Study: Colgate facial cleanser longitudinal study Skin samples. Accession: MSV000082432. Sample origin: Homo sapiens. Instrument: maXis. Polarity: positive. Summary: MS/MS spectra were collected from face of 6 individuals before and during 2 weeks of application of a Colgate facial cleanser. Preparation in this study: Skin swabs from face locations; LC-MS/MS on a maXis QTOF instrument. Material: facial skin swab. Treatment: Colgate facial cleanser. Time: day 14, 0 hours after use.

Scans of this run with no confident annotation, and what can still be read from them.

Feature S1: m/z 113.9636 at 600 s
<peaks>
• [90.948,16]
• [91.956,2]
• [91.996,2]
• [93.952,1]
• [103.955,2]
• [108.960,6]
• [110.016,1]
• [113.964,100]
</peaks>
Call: Likely inorganic or metal-containing ion. (p = 0.80)

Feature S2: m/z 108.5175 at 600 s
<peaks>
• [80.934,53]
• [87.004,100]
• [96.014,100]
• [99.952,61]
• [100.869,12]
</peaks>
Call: Likely inorganic or metal-containing ion. This scan alone may not settle the call. (p = 0.77)

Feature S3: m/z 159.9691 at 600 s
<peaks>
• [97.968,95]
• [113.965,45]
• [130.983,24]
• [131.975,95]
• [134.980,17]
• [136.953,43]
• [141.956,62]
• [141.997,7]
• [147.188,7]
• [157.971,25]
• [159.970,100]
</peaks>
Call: Likely inorganic or metal-containing ion. (p = 0.80)
